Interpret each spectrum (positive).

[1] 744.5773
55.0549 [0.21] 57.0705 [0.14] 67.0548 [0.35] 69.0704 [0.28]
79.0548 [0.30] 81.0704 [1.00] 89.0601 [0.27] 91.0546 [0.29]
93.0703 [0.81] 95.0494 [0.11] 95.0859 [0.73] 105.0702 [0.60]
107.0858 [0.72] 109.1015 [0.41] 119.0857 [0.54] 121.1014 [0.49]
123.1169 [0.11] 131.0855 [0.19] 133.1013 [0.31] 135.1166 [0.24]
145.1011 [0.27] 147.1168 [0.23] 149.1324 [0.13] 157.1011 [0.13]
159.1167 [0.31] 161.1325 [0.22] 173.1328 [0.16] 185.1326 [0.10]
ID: By mass alone: 173.1328 C13H17+, 161.1325 C12H17+, 159.1167 C12H15+, 157.1011 C12H13+, 149.1324 C11H17+, 147.1168 C11H15+, 145.1011 C11H13+, 135.1166 C10H15+, 131.0855 C10H11+, 123.1169 C9H15+, 119.0857 C9H11+, 109.1015 C8H13+, 107.0858 C8H11+, 105.0702 C8H9+, 95.0859 C7H11+, 95.0494 C6H7O+, 93.0703 C7H9+, 91.0546 C7H7+, 89.0601 C4H9O2+, 81.0704 C6H9+, 79.0548 C6H7+, 69.0704 C5H9+, 67.0548 C5H7+, 57.0705 C4H9+. Elutes at 471 s.

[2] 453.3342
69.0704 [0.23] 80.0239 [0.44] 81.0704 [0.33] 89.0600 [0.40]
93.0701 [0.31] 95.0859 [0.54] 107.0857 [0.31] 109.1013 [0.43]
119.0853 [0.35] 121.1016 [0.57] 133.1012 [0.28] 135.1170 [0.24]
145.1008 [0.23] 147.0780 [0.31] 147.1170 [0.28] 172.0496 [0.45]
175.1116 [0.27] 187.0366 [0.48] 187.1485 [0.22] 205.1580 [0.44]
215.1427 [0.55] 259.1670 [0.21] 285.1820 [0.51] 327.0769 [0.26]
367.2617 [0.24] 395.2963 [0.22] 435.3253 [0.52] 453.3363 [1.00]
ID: By mass alone: 147.1170 C11H15+, 135.1170 C10H15+, 119.0853 C9H11+, 109.1013 C8H13+, 107.0857 C8H11+, 95.0859 C7H11+, 93.0701 C7H9+, 89.0600 C4H9O2+, 81.0704 C6H9+, 69.0704 C5H9+. Elutes at 471 s.

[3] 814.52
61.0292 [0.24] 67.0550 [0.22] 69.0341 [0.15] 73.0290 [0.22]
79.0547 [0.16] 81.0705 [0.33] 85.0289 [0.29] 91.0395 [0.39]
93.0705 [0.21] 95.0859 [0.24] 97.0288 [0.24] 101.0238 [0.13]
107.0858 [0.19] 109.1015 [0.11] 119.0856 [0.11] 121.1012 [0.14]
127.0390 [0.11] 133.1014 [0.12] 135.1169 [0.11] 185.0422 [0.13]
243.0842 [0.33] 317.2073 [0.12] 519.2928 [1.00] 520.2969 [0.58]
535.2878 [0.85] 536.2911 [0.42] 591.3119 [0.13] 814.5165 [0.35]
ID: By mass alone: 135.1169 C10H15+, 127.0390 C6H7O3+, 119.0856 C9H11+, 109.1015 C8H13+, 107.0858 C8H11+, 101.0238 C4H5O3+, 97.0288 C5H5O2+, 95.0859 C7H11+, 93.0705 C7H9+, 91.0395 C3H7O3+, 85.0289 C4H5O2+, 81.0705 C6H9+, 79.0547 C6H7+, 73.0290 C3H5O2+, 69.0341 C4H5O+. Elutes at 472 s.

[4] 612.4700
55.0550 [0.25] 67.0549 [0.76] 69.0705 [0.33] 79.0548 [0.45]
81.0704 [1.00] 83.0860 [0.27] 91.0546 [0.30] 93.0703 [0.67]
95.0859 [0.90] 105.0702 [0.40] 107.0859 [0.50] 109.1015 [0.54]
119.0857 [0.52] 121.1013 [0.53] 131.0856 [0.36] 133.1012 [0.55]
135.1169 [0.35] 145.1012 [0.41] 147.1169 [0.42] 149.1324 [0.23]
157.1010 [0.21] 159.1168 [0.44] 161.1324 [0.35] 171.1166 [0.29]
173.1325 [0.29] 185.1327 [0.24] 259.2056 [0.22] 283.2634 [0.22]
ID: Ion formula C39H63O5+; adduct and structure open. What was isolated is the M+1 isotope of that ion. (p = 0.96). Elutes at 473 s.

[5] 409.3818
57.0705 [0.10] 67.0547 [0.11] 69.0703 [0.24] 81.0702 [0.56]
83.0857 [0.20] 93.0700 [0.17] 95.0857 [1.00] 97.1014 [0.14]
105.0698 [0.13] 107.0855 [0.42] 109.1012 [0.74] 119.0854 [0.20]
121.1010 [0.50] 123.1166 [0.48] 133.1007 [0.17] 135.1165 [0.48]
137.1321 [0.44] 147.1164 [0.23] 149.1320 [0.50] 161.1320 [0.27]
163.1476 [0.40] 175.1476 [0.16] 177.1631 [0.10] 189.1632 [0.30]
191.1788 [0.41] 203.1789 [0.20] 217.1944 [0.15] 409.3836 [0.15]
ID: By mass alone: 123.1166 C9H15+, 119.0854 C9H11+, 109.1012 C8H13+, 107.0855 C8H11+, 105.0698 C8H9+, 97.1014 C7H13+, 95.0857 C7H11+, 93.0700 C7H9+, 83.0857 C6H11+, 81.0702 C6H9+, 69.0703 C5H9+, 67.0547 C5H7+, 57.0705 C4H9+. Elutes at 473 s.

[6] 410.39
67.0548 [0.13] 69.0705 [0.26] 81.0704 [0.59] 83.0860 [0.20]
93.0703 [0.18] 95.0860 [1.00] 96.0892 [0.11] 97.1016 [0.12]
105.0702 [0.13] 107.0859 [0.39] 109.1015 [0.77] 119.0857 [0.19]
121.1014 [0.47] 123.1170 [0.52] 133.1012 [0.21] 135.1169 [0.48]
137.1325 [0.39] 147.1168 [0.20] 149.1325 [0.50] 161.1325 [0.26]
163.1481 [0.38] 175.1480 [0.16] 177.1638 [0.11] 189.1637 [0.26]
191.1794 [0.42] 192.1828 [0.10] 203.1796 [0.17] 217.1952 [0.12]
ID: By mass alone: 163.1481 C12H19+, 161.1325 C12H17+, 149.1325 C11H17+, 147.1168 C11H15+, 137.1325 C10H17+, 135.1169 C10H15+, 123.1170 C9H15+, 119.0857 C9H11+, 109.1015 C8H13+, 107.0859 C8H11+, 105.0702 C8H9+, 97.1016 C7H13+, 95.0860 C7H11+, 93.0703 C7H9+, 83.0860 C6H11+, 81.0704 C6H9+, 69.0705 C5H9+, 67.0548 C5H7+. Elutes at 474 s.

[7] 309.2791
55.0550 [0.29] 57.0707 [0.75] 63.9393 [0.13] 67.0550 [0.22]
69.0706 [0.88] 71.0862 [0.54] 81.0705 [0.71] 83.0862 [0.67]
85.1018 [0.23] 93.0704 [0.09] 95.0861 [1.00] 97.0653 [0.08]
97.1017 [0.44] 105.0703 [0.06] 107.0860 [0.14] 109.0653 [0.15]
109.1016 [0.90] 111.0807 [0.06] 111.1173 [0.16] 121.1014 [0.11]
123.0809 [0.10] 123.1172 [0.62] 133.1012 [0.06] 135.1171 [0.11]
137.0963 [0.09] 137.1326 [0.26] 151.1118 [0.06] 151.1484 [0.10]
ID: By mass alone: 151.1484 C11H19+, 151.1118 C10H15O+, 137.1326 C10H17+, 137.0963 C9H13O+, 135.1171 C10H15+, 123.1172 C9H15+, 123.0809 C8H11O+, 111.1173 C8H15+, 111.0807 C7H11O+, 109.1016 C8H13+, 109.0653 C7H9O+, 107.0860 C8H11+, 105.0703 C8H9+, 97.1017 C7H13+, 97.0653 C6H9O+, 95.0861 C7H11+, 93.0704 C7H9+, 85.1018 C6H13+, 83.0862 C6H11+, 81.0705 C6H9+, 71.0862 C5H11+. Elutes at 474 s.

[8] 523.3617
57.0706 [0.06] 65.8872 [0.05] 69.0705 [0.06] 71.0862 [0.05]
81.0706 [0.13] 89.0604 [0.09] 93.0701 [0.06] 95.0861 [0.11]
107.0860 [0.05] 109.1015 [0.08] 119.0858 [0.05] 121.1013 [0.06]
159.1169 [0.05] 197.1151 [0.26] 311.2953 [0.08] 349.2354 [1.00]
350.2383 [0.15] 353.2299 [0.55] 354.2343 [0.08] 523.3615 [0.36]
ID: By mass alone: 159.1169 C12H15+, 119.0858 C9H11+, 109.1015 C8H13+, 107.0860 C8H11+, 95.0861 C7H11+, 93.0701 C7H9+, 89.0604 C4H9O2+, 81.0706 C6H9+, 71.0862 C5H11+, 69.0705 C5H9+, 57.0706 C4H9+. Elutes at 474 s.

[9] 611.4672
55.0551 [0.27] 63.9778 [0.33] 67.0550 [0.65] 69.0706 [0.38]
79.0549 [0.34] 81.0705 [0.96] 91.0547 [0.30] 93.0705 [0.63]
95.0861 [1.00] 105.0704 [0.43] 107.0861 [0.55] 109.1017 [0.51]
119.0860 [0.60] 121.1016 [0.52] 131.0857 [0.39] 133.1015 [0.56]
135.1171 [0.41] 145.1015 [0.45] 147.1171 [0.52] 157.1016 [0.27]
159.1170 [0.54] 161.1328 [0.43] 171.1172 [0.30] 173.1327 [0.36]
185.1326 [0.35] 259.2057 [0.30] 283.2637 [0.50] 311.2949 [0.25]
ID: By mass alone: 173.1327 C13H17+, 171.1172 C13H15+, 161.1328 C12H17+, 159.1170 C12H15+, 157.1016 C12H13+, 147.1171 C11H15+, 145.1015 C11H13+, 135.1171 C10H15+, 131.0857 C10H11+, 119.0860 C9H11+, 109.1017 C8H13+, 107.0861 C8H11+, 105.0704 C8H9+, 95.0861 C7H11+, 93.0705 C7H9+, 91.0547 C7H7+, 81.0705 C6H9+, 79.0549 C6H7+, 69.0706 C5H9+. Elutes at 475 s.

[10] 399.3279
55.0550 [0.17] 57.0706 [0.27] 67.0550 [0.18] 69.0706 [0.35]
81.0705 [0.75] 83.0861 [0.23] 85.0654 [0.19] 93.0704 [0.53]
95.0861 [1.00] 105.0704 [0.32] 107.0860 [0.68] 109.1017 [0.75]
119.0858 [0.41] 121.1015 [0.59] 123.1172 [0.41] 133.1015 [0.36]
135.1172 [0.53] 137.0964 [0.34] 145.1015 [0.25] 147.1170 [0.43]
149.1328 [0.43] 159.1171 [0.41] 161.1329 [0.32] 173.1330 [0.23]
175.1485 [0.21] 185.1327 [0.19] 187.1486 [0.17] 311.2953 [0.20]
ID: By mass alone: 173.1330 C13H17+, 161.1329 C12H17+, 159.1171 C12H15+, 149.1328 C11H17+, 147.1170 C11H15+, 145.1015 C11H13+, 137.0964 C9H13O+, 135.1172 C10H15+, 123.1172 C9H15+, 119.0858 C9H11+, 109.1017 C8H13+, 107.0860 C8H11+, 105.0704 C8H9+, 95.0861 C7H11+, 93.0704 C7H9+, 85.0654 C5H9O+, 83.0861 C6H11+, 81.0705 C6H9+. Elutes at 475 s.

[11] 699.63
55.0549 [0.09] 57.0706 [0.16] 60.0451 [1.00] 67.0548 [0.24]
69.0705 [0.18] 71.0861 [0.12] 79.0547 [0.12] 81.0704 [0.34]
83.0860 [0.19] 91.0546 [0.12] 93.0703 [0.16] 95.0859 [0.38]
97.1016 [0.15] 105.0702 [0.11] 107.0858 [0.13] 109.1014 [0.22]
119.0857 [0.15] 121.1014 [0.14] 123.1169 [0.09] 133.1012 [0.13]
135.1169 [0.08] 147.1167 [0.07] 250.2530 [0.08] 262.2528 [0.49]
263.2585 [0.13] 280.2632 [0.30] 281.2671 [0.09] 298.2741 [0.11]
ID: By mass alone: 147.1167 C11H15+, 135.1169 C10H15+, 123.1169 C9H15+, 119.0857 C9H11+, 109.1014 C8H13+, 107.0858 C8H11+, 105.0702 C8H9+, 97.1016 C7H13+, 95.0859 C7H11+, 93.0703 C7H9+, 91.0546 C7H7+, 83.0860 C6H11+, 81.0704 C6H9+, 79.0547 C6H7+, 71.0861 C5H11+, 69.0705 C5H9+, 67.0548 C5H7+, 60.0451 C2H6NO+. Elutes at 476 s.

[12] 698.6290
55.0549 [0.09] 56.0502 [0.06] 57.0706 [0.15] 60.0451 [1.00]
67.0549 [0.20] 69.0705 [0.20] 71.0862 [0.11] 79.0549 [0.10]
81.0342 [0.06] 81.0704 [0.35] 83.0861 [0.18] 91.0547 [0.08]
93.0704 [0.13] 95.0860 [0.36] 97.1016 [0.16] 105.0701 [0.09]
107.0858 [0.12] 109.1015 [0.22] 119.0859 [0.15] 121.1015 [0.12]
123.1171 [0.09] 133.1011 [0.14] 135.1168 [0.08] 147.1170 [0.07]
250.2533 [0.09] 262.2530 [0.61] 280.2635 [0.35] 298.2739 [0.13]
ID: By mass alone: 147.1170 C11H15+, 135.1168 C10H15+, 123.1171 C9H15+, 119.0859 C9H11+, 109.1015 C8H13+, 107.0858 C8H11+, 105.0701 C8H9+, 97.1016 C7H13+, 95.0860 C7H11+, 93.0704 C7H9+, 91.0547 C7H7+, 83.0861 C6H11+, 81.0704 C6H9+, 81.0342 C5H5O+, 79.0549 C6H7+, 71.0862 C5H11+, 69.0705 C5H9+, 67.0549 C5H7+. Elutes at 476 s.

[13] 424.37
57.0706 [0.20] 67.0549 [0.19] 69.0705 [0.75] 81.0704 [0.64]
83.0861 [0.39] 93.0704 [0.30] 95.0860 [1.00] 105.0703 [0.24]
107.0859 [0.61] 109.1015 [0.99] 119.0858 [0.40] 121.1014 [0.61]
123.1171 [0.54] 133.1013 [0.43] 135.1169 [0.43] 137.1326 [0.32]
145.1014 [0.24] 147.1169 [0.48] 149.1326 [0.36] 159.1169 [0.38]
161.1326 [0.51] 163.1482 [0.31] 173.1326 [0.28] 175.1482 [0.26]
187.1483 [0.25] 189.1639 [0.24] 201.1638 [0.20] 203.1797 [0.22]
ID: By mass alone: 173.1326 C13H17+, 163.1482 C12H19+, 161.1326 C12H17+, 159.1169 C12H15+, 149.1326 C11H17+, 147.1169 C11H15+, 145.1014 C11H13+, 137.1326 C10H17+, 135.1169 C10H15+, 123.1171 C9H15+, 119.0858 C9H11+, 109.1015 C8H13+, 107.0859 C8H11+, 105.0703 C8H9+, 95.0860 C7H11+, 93.0704 C7H9+, 83.0861 C6H11+, 81.0704 C6H9+, 69.0705 C5H9+, 67.0549 C5H7+. Elutes at 476 s.

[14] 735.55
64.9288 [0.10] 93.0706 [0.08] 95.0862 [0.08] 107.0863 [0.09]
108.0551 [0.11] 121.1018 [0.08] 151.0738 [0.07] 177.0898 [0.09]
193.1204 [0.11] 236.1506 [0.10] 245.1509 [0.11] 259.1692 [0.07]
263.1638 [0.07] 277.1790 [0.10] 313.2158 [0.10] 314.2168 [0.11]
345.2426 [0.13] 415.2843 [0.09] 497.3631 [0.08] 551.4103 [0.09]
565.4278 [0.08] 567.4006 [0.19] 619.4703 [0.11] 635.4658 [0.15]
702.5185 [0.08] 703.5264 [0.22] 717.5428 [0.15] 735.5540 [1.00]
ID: By mass alone: 107.0863 C8H11+, 95.0862 C7H11+, 93.0706 C7H9+. Elutes at 478 s.

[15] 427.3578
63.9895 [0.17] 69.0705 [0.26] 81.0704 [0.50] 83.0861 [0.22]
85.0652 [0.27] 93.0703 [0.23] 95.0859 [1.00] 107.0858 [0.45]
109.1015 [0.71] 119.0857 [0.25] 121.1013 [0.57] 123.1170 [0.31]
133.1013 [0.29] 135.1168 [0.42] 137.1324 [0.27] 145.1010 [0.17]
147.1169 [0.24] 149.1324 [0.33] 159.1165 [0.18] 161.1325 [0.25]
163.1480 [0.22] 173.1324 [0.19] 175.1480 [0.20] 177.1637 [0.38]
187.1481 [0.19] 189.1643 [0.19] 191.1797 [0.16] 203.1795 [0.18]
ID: By mass alone: 173.1324 C13H17+, 163.1480 C12H19+, 161.1325 C12H17+, 149.1324 C11H17+, 147.1169 C11H15+, 145.1010 C11H13+, 137.1324 C10H17+, 135.1168 C10H15+, 123.1170 C9H15+, 119.0857 C9H11+, 109.1015 C8H13+, 107.0858 C8H11+, 95.0859 C7H11+, 93.0703 C7H9+, 85.0652 C5H9O+, 83.0861 C6H11+, 81.0704 C6H9+, 69.0705 C5H9+. Elutes at 478 s.

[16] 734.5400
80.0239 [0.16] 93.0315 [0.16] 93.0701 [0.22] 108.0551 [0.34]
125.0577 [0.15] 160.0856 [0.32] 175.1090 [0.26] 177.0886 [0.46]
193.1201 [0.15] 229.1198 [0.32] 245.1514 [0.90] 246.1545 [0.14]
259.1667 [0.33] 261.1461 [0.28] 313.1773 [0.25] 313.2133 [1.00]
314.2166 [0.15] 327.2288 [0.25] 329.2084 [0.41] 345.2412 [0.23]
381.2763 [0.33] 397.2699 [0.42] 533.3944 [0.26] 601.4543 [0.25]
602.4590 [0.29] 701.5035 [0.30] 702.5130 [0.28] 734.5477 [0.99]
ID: By mass alone: 93.0701 C7H9+. Elutes at 480 s.

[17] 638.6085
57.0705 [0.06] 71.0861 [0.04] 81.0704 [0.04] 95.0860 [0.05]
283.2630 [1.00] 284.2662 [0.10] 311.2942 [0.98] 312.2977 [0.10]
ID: By mass alone: 57.0705 C4H9+. Elutes at 480 s.

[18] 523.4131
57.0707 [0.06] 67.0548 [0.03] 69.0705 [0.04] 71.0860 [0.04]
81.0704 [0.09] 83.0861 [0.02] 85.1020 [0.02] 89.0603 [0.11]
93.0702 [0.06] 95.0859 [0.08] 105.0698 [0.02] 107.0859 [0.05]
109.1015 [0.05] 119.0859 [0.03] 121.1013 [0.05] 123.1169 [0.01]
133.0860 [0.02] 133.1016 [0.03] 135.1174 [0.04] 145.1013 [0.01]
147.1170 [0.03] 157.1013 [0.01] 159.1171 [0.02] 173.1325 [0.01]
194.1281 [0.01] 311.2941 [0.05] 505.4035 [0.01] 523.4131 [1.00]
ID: By mass alone: 173.1325 C13H17+, 159.1171 C12H15+, 157.1013 C12H13+, 147.1170 C11H15+, 145.1013 C11H13+, 135.1174 C10H15+, 123.1169 C9H15+, 119.0859 C9H11+, 109.1015 C8H13+, 107.0859 C8H11+, 105.0698 C8H9+, 95.0859 C7H11+, 93.0702 C7H9+, 89.0603 C4H9O2+, 83.0861 C6H11+, 81.0704 C6H9+, 71.0860 C5H11+, 69.0705 C5H9+, 67.0548 C5H7+. Elutes at 481 s.

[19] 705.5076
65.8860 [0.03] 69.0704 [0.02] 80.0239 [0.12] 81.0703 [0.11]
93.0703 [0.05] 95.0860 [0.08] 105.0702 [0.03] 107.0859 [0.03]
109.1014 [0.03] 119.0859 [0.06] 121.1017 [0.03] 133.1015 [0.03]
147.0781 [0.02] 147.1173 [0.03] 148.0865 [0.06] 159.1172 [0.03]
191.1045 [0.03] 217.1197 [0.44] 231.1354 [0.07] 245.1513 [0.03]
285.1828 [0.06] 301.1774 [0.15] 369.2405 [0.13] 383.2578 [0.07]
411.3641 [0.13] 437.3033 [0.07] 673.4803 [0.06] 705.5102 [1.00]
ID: By mass alone: 159.1172 C12H15+, 147.1173 C11H15+, 119.0859 C9H11+, 109.1014 C8H13+, 107.0859 C8H11+, 105.0702 C8H9+, 95.0860 C7H11+, 93.0703 C7H9+, 81.0703 C6H9+, 69.0704 C5H9+. Elutes at 481 s.

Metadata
Source: Euphorbiaceae
Mass spectrometer: Q-Exactive Plus
Preparation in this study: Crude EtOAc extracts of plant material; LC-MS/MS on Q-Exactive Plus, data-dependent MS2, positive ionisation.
Extract: ethyl acetate
Setting: New Caledonia
Material: plant crude extract
Method: Q-Exactive Plus, ddMS2, positive mode
Dataset: New Caledonian Euphorbiaceae part2
Accession: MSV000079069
